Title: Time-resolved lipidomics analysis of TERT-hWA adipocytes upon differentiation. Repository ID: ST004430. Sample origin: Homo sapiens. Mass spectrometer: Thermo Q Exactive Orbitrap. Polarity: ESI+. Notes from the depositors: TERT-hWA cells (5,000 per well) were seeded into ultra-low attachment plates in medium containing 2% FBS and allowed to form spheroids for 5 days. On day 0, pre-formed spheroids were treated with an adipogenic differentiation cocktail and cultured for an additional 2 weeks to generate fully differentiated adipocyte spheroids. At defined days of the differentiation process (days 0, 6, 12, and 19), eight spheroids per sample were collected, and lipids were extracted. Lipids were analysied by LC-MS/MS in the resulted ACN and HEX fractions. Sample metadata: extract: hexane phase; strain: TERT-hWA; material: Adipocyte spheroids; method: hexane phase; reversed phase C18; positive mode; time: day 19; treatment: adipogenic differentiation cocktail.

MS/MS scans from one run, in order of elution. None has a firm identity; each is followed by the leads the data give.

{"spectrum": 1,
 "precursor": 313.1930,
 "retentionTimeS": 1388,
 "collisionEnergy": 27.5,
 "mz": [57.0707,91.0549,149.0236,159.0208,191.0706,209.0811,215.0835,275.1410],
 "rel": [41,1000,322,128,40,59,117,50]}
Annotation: Fragments with one fitting formula: 91.0549 C7H7+. Often a marker: 91.0549 (benzyl or tropylium); isomers are possible. Candidate ion formulas, none certain: C17H30O3P+ (score 0.34, explains 71%). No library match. The spectrum may be mixed.

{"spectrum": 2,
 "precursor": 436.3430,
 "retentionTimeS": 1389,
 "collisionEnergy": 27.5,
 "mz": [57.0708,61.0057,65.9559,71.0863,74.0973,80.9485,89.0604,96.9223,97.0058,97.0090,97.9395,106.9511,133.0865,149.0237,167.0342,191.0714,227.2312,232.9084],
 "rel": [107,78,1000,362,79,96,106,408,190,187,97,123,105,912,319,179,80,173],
 "ion": ["C4H9+","","","C5H11+","","","","","","","","","","C8H5O3+","C8H7O4+","C11H11O3+","",""]}
Annotation: Ion formula probably C26H46NO4+. Likely class: Benzene and substituted derivatives. (p = 0.70)

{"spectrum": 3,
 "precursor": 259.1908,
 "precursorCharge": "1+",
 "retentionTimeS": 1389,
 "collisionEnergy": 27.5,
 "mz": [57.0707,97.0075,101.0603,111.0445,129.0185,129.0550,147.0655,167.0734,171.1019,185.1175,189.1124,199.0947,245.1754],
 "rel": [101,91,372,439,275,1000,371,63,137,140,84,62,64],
 "ion": ["C4H9+","","C5H9O2+","C6H7O2+","","C6H9O3+","C6H11O4+","","C9H15O3+ (C5H12O lost)","C10H17O3+ (C4H10O lost)","C9H17O4+ (C5H10 lost)","","C13H25O4+ (CH2 lost)"]}
Annotation: Likely formula C14H26O4 ([M+H]+, ion C14H27O4+). (p = 1.00).
Structure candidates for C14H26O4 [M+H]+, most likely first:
- Diisobutyl adipate, CC(C)COC(=O)CCCCC(=O)OCC(C)C (0.30)
- dibutyladipate, CCCCOC(=O)CCCCC(=O)OCCCC (0.21)
- other (0.49)

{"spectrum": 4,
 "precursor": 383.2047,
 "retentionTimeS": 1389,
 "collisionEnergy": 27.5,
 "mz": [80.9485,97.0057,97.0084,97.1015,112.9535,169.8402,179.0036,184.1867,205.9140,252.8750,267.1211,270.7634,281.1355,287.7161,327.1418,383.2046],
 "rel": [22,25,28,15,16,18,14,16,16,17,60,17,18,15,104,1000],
 "ion": ["","","","C7H13+","","","","","","","C12H20NaO5+","","","","C14H24NaO7+ (C4H8 lost)","C18H32NaO7+ precursor"]}
Annotation: Likely Tributyl citrate, CCCCOC(=O)CC(O)(CC(=O)OCCCC)C(=O)OCCCC (C18H32O7, [M+Na]+). Likely class: Carboxylic acids and derivatives. A better scan would help confirm this. (p = 0.81).
Structure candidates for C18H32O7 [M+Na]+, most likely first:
- Tributyl citrate, CCCCOC(=O)CC(O)(CC(=O)OCCCC)C(=O)OCCCC (0.81)
- tris(2-methylpropyl) 2-hydroxypropane-1,2,3-tricarboxylate, CC(C)COC(=O)CC(O)(CC(=O)OCC(C)C)C(=O)OCC(C)C (0.04)
- other (0.15)

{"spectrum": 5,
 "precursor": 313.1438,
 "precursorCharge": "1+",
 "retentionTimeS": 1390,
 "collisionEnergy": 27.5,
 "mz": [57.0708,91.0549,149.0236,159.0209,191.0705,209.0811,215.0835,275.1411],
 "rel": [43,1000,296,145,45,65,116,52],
 "ion": ["C4H9+","C7H7+","C8H5O3+","","C11H11O3+","C11H13O4+","",""]}
Annotation: [M+H]+ of C19H20O4; probably Benzyl butyl phthalate, CCCCOC(=O)c1ccccc1C(=O)OCc1ccccc1 or a near isomer. Likely class: Benzene and substituted derivatives. (p = 0.83).
Structure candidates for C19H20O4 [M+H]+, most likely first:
- Benzyl butyl phthalate, CCCCOC(=O)c1ccccc1C(=O)OCc1ccccc1 (0.83)
- other (0.17)

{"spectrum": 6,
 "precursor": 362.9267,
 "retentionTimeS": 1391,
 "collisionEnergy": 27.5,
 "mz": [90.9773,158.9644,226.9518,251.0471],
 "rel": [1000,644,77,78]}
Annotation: Reads as salt cluster ion (C5H5O10Na6+). (p = 0.94)

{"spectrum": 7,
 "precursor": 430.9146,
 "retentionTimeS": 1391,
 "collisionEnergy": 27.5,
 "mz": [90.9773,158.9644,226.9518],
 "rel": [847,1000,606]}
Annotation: Reads as salt cluster ion (C6H6O12Na7+). (p = 0.84)

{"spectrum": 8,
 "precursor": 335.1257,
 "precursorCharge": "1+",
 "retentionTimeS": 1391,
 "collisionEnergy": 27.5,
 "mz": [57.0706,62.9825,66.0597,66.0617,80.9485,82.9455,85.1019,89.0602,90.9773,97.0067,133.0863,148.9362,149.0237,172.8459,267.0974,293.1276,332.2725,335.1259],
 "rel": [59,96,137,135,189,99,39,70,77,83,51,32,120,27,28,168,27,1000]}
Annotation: Ion formula C19H20NaO4+; adduct and structure open. This ion alone may not settle the call.
